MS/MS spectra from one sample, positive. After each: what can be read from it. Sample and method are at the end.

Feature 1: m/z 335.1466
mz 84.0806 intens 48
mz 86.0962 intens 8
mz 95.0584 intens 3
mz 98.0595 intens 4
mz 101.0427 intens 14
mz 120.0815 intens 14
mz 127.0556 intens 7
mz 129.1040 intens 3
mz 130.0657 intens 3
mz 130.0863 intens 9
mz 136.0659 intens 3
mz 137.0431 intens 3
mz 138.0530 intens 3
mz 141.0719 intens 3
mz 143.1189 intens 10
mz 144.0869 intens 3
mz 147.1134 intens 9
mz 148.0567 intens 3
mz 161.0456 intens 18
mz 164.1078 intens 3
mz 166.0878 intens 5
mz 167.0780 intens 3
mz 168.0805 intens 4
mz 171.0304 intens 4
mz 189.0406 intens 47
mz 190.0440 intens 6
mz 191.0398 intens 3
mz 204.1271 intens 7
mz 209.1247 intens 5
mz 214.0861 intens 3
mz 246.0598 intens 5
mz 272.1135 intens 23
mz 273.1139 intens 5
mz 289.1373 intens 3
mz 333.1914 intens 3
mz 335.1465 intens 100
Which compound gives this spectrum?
[M+H]+ of C14H26N2O3S2; best candidate, uncertain: Lipoyllysine, NC(CCCCNC(=O)CCCCC1CCSS1)C(=O)O. Likely class: Dithiolanes. RT = 2.7 min.
Chance of each structure for C14H26N2O3S2 [M+H]+: Lipoyllysine, NC(CCCCNC(=O)CCCCC1CCSS1)C(=O)O 0.56; none of these 0.44

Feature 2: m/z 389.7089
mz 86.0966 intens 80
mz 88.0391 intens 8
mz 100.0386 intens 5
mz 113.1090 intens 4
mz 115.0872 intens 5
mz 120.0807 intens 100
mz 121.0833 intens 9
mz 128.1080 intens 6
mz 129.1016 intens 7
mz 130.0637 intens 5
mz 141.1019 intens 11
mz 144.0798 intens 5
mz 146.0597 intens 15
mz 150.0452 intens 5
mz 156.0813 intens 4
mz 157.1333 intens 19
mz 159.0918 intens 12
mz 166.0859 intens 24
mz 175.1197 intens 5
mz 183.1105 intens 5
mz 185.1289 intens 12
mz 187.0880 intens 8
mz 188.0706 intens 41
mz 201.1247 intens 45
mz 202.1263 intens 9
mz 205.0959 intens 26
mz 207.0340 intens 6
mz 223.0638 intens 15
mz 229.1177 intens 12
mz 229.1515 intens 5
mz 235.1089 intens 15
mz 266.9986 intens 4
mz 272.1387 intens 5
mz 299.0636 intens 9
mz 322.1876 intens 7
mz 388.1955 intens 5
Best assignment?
Small ions: 159.0918 C10H11N2+, 120.0807 C8H10N+, 86.0966 C5H12N+. Often a marker: 120.0807 (phenylalanine immonium), 86.0966 (leucine or isoleucine immonium); isomers are possible. RT = 2.7 min

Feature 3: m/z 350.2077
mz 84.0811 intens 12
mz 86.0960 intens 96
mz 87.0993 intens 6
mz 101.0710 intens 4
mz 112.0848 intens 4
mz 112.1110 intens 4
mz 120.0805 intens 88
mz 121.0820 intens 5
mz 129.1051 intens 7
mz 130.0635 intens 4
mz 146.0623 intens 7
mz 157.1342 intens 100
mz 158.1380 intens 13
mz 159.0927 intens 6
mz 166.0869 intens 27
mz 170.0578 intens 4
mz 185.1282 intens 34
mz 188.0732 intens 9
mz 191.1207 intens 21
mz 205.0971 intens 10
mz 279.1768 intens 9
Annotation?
[M+H]+ of C18H27N3O4; a weak lead is Ala-Leu-Phe, CC(C)CC(NC(=O)C(C)N)C(=O)NC(Cc1ccccc1)C(=O)O or something close to it. Likely class: Polypeptides. RT = 2.7 min.
Chance of each structure for C18H27N3O4 [M+H]+: Ala-Leu-Phe, CC(C)CC(NC(=O)C(C)N)C(=O)NC(Cc1ccccc1)C(=O)O 0.40; Ala-Ile-Phe, CCC(C)C(NC(=O)C(C)N)C(=O)NC(Cc1ccccc1)C(=O)O 0.04; Ala-Phe-Leu, CC(C)CC(NC(=O)C(Cc1ccccc1)NC(=O)C(C)N)C(=O)O 0.03; none of these 0.53

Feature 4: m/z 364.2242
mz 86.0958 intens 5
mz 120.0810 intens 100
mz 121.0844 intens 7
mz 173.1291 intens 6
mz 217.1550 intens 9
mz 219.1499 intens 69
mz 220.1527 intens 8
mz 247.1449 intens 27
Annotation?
[M+H]+ of C19H29N3O4; a weak lead is Val-Phe-Val, CC(C)C(N)C(=O)NC(Cc1ccccc1)C(=O)NC(C(=O)O)C(C)C or something close to it. Likely class: Polypeptides. RT = 2.6 min.
Chance of each structure for C19H29N3O4 [M+H]+: Phe-Val-Val, CC(C)C(NC(=O)C(NC(=O)C(N)Cc1ccccc1)C(C)C)C(=O)O 0.30; Val-Phe-Val, CC(C)C(N)C(=O)NC(Cc1ccccc1)C(=O)NC(C(=O)O)C(C)C 0.05; none of these 0.65

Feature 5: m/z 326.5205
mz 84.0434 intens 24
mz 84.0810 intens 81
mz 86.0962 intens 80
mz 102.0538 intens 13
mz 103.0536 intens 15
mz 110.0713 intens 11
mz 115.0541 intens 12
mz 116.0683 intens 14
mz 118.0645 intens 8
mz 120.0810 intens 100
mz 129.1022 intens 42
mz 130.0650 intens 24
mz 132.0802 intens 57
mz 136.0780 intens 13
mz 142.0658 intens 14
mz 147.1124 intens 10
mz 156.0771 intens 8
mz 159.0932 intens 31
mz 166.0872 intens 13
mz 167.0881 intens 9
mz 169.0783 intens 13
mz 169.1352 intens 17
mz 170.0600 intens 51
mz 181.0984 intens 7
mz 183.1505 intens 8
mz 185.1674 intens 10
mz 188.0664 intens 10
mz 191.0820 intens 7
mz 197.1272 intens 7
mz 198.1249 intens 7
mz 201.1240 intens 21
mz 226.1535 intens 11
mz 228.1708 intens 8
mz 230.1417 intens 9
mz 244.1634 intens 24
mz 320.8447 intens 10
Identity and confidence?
Small ions: 120.0810 C8H10N+, 86.0962 C5H12N+, 84.0810 C5H10N+. Often a marker: 120.0810 (phenylalanine immonium), 86.0962 (leucine or isoleucine immonium), 84.0810 (lysine or pipecolate immonium); isomers are possible. RT = 2.5 min

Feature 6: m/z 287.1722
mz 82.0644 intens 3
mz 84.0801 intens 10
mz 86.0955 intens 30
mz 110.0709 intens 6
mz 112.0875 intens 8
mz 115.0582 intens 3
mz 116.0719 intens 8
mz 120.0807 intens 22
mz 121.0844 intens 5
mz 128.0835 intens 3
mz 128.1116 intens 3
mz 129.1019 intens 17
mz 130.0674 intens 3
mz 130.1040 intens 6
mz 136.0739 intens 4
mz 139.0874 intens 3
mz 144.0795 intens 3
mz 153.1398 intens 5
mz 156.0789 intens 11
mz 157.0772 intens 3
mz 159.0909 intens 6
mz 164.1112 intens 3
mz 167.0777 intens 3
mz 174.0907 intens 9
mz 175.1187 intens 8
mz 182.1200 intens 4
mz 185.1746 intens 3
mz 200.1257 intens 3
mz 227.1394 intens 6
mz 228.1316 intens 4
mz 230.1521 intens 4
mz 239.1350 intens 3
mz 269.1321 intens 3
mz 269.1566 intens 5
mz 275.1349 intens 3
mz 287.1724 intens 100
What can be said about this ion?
C12H23N4O4+; most likely C12H22N4O4 as [M+H]+. No structure assigned. Likely class: Carboxylic acids and derivatives. RT = 2.5 min

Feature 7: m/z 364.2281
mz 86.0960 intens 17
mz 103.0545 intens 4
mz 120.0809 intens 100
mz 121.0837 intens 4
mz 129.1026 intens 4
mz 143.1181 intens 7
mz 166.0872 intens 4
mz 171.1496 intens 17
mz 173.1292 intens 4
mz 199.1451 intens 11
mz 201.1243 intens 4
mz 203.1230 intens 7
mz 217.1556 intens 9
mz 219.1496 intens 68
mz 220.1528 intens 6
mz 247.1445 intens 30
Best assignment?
Small ions: 120.0809 C8H10N+, 86.0960 C5H12N+. Often a marker: 120.0809 (phenylalanine immonium), 86.0960 (leucine or isoleucine immonium); isomers are possible. RT = 2.6 min

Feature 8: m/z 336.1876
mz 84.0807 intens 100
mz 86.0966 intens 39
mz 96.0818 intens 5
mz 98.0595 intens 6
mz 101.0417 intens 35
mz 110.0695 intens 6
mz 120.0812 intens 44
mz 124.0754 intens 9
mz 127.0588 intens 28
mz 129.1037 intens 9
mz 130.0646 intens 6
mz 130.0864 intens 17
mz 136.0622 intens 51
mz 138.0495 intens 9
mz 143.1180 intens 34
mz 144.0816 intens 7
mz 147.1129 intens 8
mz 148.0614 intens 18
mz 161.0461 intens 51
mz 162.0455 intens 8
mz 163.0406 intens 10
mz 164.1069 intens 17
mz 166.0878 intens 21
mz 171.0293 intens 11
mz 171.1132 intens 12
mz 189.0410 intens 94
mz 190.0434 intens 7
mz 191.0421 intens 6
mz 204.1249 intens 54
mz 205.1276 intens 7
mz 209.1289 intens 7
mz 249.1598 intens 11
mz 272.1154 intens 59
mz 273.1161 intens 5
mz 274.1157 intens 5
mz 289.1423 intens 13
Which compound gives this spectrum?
Small ions: 120.0812 C8H10N+, 86.0966 C5H12N+, 84.0807 C5H10N+. Often a marker: 120.0812 (phenylalanine immonium), 86.0966 (leucine or isoleucine immonium), 84.0807 (lysine or pipecolate immonium); isomers are possible. RT = 2.7 min

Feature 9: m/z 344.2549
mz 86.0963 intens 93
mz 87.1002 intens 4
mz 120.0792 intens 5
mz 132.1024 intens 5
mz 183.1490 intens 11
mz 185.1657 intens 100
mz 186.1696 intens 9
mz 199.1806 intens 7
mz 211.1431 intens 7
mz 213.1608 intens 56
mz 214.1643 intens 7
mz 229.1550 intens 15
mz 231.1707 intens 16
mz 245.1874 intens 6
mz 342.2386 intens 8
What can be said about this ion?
[M+H]+ of C17H33N3O4; a weak lead is Val-Leu-Ile, CCC(C)C(NC(=O)C(CC(C)C)NC(=O)C(N)C(C)C)C(=O)O or something close to it. Likely class: Polypeptides. RT = 2.6 min

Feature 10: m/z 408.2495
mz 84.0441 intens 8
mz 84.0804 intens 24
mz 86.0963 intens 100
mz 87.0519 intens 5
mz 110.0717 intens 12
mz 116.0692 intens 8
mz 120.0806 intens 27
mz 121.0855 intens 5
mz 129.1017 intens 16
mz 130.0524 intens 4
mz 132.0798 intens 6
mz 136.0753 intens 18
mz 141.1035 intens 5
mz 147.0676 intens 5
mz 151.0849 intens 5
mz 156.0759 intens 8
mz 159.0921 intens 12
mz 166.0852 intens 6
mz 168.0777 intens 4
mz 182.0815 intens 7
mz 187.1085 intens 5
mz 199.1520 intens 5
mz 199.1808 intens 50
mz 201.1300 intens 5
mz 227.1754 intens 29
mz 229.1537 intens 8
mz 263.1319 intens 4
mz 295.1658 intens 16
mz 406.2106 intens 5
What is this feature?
[M+H]+ of C21H33N3O5; probably Leu-Leu-Tyr, CC(C)CC(N)C(=O)NC(CC(C)C)C(=O)NC(Cc1ccc(O)cc1)C(=O)O or a near isomer. RT = 2.6 min.
Chance of each structure for C21H33N3O5 [M+H]+: Leu-Leu-Tyr, CC(C)CC(N)C(=O)NC(CC(C)C)C(=O)NC(Cc1ccc(O)cc1)C(=O)O 0.07; Leu-Ile-Tyr, CCC(C)C(NC(=O)C(N)CC(C)C)C(=O)NC(Cc1ccc(O)cc1)C(=O)O 0.05; Ile-Leu-Tyr, CCC(C)C(N)C(=O)NC(CC(C)C)C(=O)NC(Cc1ccc(O)cc1)C(=O)O 0.03; none of these 0.85

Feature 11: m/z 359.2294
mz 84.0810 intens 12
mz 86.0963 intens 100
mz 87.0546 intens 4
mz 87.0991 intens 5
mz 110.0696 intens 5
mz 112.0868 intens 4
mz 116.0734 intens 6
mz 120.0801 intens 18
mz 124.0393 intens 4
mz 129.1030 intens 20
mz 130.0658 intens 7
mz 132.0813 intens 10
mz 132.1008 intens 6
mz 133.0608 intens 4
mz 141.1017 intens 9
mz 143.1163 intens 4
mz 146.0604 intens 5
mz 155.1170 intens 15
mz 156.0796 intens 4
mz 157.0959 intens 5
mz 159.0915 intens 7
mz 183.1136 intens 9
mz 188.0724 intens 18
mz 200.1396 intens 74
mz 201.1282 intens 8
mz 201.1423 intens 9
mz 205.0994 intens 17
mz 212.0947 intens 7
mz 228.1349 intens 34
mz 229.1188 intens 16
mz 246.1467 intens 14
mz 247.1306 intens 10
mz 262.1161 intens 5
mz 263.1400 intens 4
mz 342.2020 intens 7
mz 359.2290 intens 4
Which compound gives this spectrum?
[M+H]+ of C16H30N4O5; a weak lead is Leu-Asn-Ile, CCC(C)C(NC(=O)C(CC(N)=O)NC(=O)C(N)CC(C)C)C(=O)O or something close to it. RT = 2.6 min

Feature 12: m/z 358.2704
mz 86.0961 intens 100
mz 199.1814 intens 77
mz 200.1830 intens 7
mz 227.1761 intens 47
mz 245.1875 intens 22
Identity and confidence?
C18H36N3O4+; most likely C18H35N3O4 as [M+H]+. No structure assigned. RT = 2.7 min.
Chance of each structure for C18H35N3O4 [M+H]+: Leu-leu-leu, CC(C)CC(N)C(=O)NC(CC(C)C)C(=O)NC(CC(C)C)C(=O)O 0.15; Ile-Ile-Ile, CCC(C)C(N)C(=O)NC(C(=O)NC(C(=O)O)C(C)CC)C(C)CC 0.04; none of these 0.81

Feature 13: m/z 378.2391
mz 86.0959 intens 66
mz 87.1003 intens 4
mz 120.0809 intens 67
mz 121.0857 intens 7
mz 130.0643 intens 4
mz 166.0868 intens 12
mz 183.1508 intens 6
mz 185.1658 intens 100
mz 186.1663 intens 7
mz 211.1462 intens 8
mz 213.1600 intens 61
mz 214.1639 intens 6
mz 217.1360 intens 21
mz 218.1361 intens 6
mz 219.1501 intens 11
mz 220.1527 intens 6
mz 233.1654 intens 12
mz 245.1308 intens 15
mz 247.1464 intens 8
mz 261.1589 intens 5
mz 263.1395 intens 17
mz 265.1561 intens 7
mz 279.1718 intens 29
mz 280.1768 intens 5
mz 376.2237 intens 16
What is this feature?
[M+H]+ of C20H31N3O4; a weak lead is Val-Leu-Phe, CC(C)CC(NC(=O)C(N)C(C)C)C(=O)NC(Cc1ccccc1)C(=O)O or something close to it. RT = 2.7 min

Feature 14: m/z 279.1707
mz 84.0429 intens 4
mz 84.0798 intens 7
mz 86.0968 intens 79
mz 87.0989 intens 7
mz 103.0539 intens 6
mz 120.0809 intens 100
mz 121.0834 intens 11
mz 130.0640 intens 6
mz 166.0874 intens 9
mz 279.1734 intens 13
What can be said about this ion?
[M+H]+ of C15H22N2O3; a weak lead is H-Leu-Phe-OH, CC(C)CC(N)C(=O)NC(Cc1ccccc1)C(=O)O or something close to it. Likely class: Carboxylic acids and derivatives. RT = 2.6 min.
Chance of each structure for C15H22N2O3 [M+H]+: H-Leu-Phe-OH, CC(C)CC(N)C(=O)NC(Cc1ccccc1)C(=O)O 0.30; Phenylalanylisoleucine, CCC(C)C(NC(=O)C(N)Cc1ccccc1)C(=O)O 0.11; H-Ile-Phe, CCC(C)C(N)C(=O)NC(Cc1ccccc1)C(=O)O 0.08; H-Phe-Leu-OH, CC(C)CC(NC(=O)C(N)Cc1ccccc1)C(=O)O 0.03; none of these 0.48

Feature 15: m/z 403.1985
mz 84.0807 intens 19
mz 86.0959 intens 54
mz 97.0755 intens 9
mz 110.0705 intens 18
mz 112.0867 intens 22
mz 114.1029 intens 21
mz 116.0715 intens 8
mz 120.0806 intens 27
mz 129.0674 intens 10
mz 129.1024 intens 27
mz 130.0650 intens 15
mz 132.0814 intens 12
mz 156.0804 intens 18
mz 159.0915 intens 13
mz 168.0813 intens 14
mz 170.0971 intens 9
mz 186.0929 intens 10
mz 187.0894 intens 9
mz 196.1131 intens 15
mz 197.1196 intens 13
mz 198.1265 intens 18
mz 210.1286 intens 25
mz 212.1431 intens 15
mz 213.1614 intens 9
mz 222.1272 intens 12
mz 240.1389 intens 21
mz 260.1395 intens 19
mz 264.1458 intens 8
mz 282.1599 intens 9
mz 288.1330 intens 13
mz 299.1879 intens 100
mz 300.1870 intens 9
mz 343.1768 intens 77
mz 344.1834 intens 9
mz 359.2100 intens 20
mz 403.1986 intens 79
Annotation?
Losses from the precursor: CO2 to 359.2100, C2H4O2 to 343.1768. Small ions: 120.0806 C8H10N+, 112.0867 C5H10N3+, 86.0959 C5H12N+. Often a marker: 120.0806 (phenylalanine immonium), 86.0959 (leucine or isoleucine immonium); isomers are possible. Tentative formulas, best first: C20H27N4O5+ (score 0.23, explains 100%). RT = 2.5 min

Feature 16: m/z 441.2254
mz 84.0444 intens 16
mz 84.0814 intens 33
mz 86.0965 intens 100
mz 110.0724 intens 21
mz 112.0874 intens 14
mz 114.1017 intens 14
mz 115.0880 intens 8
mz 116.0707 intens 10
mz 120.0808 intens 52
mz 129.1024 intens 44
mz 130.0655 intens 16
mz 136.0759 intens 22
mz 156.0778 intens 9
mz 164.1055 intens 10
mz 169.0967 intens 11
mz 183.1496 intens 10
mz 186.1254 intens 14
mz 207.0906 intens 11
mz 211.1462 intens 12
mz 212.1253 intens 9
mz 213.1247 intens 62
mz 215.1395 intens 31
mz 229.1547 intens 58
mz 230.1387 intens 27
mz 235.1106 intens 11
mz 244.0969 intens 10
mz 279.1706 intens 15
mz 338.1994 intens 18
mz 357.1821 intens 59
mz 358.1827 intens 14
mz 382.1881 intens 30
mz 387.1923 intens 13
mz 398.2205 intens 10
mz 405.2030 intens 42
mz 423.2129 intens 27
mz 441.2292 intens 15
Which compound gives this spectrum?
Losses from the precursor: H2O to 423.2129, 2 H2O to 405.2030, 3 H2O to 387.1923, C6H10O5 to 279.1706. Small ions: 120.0808 C8H10N+, 86.0965 C5H12N+, 84.0814 C5H10N+. Often a marker: 120.0808 (phenylalanine immonium), 86.0965 (leucine or isoleucine immonium), 84.0814 (lysine or pipecolate immonium); isomers are possible. Tentative formulas, best first: C21H33N2O8+ (score 0.26, explains 93%). RT = 2.5 min

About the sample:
Organism: Eggerthella lenta
MS platform: maXis
Study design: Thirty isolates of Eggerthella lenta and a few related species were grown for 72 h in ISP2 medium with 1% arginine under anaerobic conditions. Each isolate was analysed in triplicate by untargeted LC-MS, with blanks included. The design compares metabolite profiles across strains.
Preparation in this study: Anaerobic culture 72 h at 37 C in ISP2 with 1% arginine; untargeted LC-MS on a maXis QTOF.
Run details: method: maXis; setting: anaerobic, 37 C; medium: ISP2 with 1% arginine; time: 72 h; strain: ATCC25559
Data set: UCSF E lenta cultures of 30 isolates
